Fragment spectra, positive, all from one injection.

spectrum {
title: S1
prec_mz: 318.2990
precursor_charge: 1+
102.093 13.8
256.262 19.8 (C16H34NO+)
257.264 5.4
318.299 100.0 (C18H40NO3+ precursor)
}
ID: Ion formula probably C18H40NO3+. Eluted at 750 s.

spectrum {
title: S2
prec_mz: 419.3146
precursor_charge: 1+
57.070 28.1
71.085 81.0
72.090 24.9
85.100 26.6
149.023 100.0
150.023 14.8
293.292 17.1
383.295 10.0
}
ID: Candidate ion formulas, none certain: C26H43O4+ (score 0.82, explains 72%). If C26H43O4+: fragment formulas: 383.295 C26H39O2+, 149.023 C8H5O3+, 85.100 C6H13+, 71.085 C5H11+, 57.070 C4H9+. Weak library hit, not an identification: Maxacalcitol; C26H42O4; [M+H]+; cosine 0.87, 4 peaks. Eluted at 751 s.

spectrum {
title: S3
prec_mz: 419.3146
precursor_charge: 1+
57.070 100.0 (C4H9+)
71.086 72.7 (C5H11+)
85.099 53.6
86.103 29.1
149.019 42.5
}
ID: Tentatively Diisononyl phthalate, CC(C)CCCCCCOC(=O)c1ccccc1C(=O)OCCCCCCC(C)C or a related isomer (C26H42O4, [M+H]+). Likely class: Benzene and substituted derivatives. Eluted at 751 s.
Candidates for C26H42O4 [M+H]+, with the chance of each: Diisononyl phthalate, CC(C)CCCCCCOC(=O)c1ccccc1C(=O)OCCCCCCC(C)C, p=49%; Bis(3,5,5-trimethylhexyl) phthalate, CC(CCOC(=O)c1ccccc1C(=O)OCCC(C)CC(C)(C)C)CC(C)(C)C, p=14%; other, p=37%

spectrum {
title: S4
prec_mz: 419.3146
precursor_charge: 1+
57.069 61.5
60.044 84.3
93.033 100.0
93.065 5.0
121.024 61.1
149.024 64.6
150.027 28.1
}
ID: Ion formula C26H43O4+; adduct and structure open. A better scan would help confirm this. Eluted at 751 s.

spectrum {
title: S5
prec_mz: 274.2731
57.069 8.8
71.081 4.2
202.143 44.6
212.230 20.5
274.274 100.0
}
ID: Ion formula probably C16H36NO2+. Eluted at 752 s.

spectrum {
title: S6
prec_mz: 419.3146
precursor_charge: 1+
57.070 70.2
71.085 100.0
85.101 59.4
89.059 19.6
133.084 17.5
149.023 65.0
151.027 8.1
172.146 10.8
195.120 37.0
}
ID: Fragments with one fitting formula: 89.059 C4H9O2+, 85.101 C6H13+, 71.085 C5H11+, 57.070 C4H9+. No confident formula. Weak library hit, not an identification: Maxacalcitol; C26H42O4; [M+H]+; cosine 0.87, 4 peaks. Eluted at 753 s.

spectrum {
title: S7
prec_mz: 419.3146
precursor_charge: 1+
57.070 100.0 (C4H9+)
70.065 9.4
71.087 17.5
133.100 3.9
135.064 5.3
149.022 46.5
}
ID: Ion C26H43O4+, likely [M+H]+ of C26H42O4; structure open. Likely class: Benzene and substituted derivatives. A better scan would help confirm this. Eluted at 753 s.
Candidates for C26H42O4 [M+H]+, with the chance of each: Diisononyl phthalate, CC(C)CCCCCCOC(=O)c1ccccc1C(=O)OCCCCCCC(C)C, p=30%; 2-octadecoxycarbonylbenzoic acid, CCCCCCCCCCCCCCCCCCOC(=O)c1ccccc1C(=O)O, p=5%; Octyl decyl phthalate, CCCCCCCCCCOC(=O)c1ccccc1C(=O)OCCCCCCCC, p=4%; Dinonyl phthalate, CCCCCCCCCOC(=O)c1ccccc1C(=O)OCCCCCCCCC, p=3%; other, p=58%

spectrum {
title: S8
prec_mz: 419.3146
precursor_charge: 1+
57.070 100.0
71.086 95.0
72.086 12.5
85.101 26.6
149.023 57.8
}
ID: Candidate ion formulas, none certain: C26H43O4+ (score 0.77, explains 90%). If right, neutral C26H42O4, [M+H]+. If C26H43O4+: fragments: 149.023 C8H5O3+, 85.101 C6H13+, 71.086 C5H11+, 57.070 C4H9+. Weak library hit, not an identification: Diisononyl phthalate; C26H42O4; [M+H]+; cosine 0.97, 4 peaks. Eluted at 753 s.

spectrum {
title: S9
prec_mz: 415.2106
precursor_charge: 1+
58.072 73.9
91.053 100.0 (C7H7+)
93.071 6.9 (C7H9+)
104.063 70.9 (C8H8+•)
117.069 72.5 (C9H9+)
119.087 39.5
}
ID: Ion C24H31O6+, likely [M+H]+ of C24H30O6; structure open. Eluted at 754 s.

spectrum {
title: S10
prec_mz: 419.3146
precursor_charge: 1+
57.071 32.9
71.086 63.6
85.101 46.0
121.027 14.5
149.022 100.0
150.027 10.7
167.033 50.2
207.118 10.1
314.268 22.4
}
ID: Ion formula C26H43O4+; adduct and structure open. A better scan would help confirm this. Eluted at 754 s.

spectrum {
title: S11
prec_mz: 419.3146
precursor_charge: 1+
57.069 16.6
65.039 30.9 (C5H5+)
93.034 44.1 (C6H5O+)
149.022 100.0 (C8H5O3+)
}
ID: Ion C26H43O4+, likely [M+H]+ of C26H42O4; structure open. Likely class: Benzene and substituted derivatives. Eluted at 755 s.
Candidates for C26H42O4 [M+H]+, with the chance of each: Diisononyl phthalate, CC(C)CCCCCCOC(=O)c1ccccc1C(=O)OCCCCCCC(C)C, p=30%; 2-octadecoxycarbonylbenzoic acid, CCCCCCCCCCCCCCCCCCOC(=O)c1ccccc1C(=O)O, p=6%; Octyl decyl phthalate, CCCCCCCCCCOC(=O)c1ccccc1C(=O)OCCCCCCCC, p=4%; Dinonyl phthalate, CCCCCCCCCOC(=O)c1ccccc1C(=O)OCCCCCCCCC, p=4%; other, p=56%

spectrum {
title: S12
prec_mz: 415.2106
97.101 13.1 (C7H13+)
119.085 100.0 (C9H11+)
342.841 12.5
}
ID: Ion formula probably C24H31O6+. Eluted at 755 s.
Candidates for C24H32O7 [M+H-H2O]+, with the chance of each: Schizandrin, COc1cc2c(c(OC)c1OC)-c1c(cc(OC)c(OC)c1OC)CC(C)(O)C(C)C2, p=30%; other, p=70%

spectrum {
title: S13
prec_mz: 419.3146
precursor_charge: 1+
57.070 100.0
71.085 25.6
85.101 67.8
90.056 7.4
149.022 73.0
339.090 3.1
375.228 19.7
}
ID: Fragments with one fitting formula: 85.101 C6H13+, 71.085 C5H11+, 57.070 C4H9+. No confident formula. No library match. Eluted at 756 s.

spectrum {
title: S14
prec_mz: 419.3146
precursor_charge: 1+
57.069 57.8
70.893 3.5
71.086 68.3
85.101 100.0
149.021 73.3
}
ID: Fragments with one fitting formula: 85.101 C6H13+, 71.086 C5H11+, 57.069 C4H9+. No confident formula. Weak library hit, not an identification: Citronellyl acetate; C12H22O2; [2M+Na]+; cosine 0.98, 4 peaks. Eluted at 756 s.

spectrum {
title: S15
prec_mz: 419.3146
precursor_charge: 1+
57.071 67.0
71.084 100.0 (C5H11+)
121.027 26.6
149.023 94.4 (C8H5O3+)
171.135 10.7
}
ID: Ion C26H43O4+, likely [M+H]+ of C26H42O4; structure open. Eluted at 757 s.
Candidates for C26H42O4 [M+H]+, with the chance of each: Diisononyl phthalate, CC(C)CCCCCCOC(=O)c1ccccc1C(=O)OCCCCCCC(C)C, p=30%; Maxacalcitol, C=C1C(=CC=C2CCCC3(C)C2CCC3C(C)OCCC(C)(C)O)CC(O)CC1O, p=6%; CC(C)CCCCCCCOC(=O)c1ccccc1C(=O)OCCCCCC(C)C, p=4%; CC(C)CCCCCCCCOC(=O)c1ccccc1C(=O)OCCCCC(C)C, p=4%; Octyl decyl phthalate, CCCCCCCCCCOC(=O)c1ccccc1C(=O)OCCCCCCCC, p=4%; other, p=52%

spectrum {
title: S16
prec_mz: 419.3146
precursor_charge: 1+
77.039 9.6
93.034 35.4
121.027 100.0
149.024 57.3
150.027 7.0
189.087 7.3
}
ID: Ion C26H43O4+, likely [M+H]+ of C26H42O4; structure open. Much of the strong signal is not assigned to this ion. Eluted at 757 s.

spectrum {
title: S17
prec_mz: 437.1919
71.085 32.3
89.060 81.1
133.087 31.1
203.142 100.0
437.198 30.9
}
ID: Ion formula probably C24H30NaO6+. A better scan would help confirm this. Eluted at 757 s.

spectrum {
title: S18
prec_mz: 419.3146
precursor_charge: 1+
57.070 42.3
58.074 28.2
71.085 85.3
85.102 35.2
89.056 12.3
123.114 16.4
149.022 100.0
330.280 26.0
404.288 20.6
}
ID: Ion formula C26H43O4+; adduct and structure open. A better scan would help confirm this. Eluted at 758 s.

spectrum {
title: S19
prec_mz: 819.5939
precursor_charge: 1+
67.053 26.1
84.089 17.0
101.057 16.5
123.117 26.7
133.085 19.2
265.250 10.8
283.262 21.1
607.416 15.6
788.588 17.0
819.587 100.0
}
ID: Fragments with one fitting formula: 123.117 C9H15+, 67.053 C5H7+. No confident formula. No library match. Eluted at 759 s.

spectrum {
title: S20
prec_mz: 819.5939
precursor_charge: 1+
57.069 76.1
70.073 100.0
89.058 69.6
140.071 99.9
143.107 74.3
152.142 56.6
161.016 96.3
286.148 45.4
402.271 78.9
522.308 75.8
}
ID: Fragments with one fitting formula: 143.107 C8H15O2+, 140.071 C7H10NO2+, 57.069 C4H9+. No confident formula. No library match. Eluted at 759 s.

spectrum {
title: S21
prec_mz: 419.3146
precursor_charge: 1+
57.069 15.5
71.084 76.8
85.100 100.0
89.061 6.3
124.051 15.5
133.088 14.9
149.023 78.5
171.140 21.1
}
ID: Ion formula C26H43O4+; adduct and structure open. A better scan would help confirm this. Eluted at 759 s.

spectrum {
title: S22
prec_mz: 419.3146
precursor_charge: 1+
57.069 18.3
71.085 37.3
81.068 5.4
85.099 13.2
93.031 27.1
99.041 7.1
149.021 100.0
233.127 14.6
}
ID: Ion formula C26H43O4+; adduct and structure open. A better scan would help confirm this. Much of the strong signal is not assigned to this ion. Eluted at 760 s.

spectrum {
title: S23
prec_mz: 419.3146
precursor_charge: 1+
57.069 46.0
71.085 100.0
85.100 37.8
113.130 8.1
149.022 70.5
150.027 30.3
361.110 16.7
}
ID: Ion formula C26H43O4+; adduct and structure open. A better scan would help confirm this. Eluted at 761 s.

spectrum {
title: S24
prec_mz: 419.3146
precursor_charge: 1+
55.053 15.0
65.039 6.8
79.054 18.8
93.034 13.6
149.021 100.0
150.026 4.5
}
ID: Ion formula probably C26H43O4+. Much of the strong signal is not assigned to this ion. Eluted at 761 s.

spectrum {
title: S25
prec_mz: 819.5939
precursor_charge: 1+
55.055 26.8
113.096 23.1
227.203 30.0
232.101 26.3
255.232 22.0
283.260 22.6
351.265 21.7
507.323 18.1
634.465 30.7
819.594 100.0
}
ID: Fragments with one fitting formula: 113.096 C7H13O+, 55.055 C4H7+. No confident formula. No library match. Eluted at 762 s.

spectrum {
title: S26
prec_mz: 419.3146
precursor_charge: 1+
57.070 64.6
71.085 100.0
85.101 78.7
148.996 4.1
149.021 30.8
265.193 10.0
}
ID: Fragments with one fitting formula: 85.101 C6H13+, 71.085 C5H11+, 57.070 C4H9+. No confident formula. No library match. Eluted at 762 s.

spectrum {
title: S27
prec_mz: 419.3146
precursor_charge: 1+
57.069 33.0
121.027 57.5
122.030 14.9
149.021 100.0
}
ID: Ion C26H43O4+, likely [M+H]+ of C26H42O4; structure open. Much of the strong signal is not assigned to this ion. Eluted at 762 s.

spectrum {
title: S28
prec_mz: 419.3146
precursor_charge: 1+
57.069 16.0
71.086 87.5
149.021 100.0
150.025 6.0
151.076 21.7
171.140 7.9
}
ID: Ion formula C26H43O4+; adduct and structure open. A better scan would help confirm this. Eluted at 764 s.

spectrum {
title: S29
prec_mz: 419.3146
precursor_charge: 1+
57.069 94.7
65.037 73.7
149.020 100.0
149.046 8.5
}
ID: Ion C26H43O4+, likely [M+H]+ of C26H42O4; structure open. Much of the strong signal is not assigned to this ion. Eluted at 764 s.

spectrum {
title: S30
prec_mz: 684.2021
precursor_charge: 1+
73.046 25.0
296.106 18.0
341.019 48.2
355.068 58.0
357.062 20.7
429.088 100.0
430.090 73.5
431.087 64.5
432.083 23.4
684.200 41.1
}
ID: Likely siloxane background ion. Eluted at 764 s.

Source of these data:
Species: Tunicata
Acquired on: 6545 Q-TOF LC/MS
Study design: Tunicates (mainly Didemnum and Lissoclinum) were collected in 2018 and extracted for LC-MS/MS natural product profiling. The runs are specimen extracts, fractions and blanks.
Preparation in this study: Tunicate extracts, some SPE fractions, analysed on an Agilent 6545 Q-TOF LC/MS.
Method: Agilent 6545 Q-TOF LC/MS
Material: tunicate
Data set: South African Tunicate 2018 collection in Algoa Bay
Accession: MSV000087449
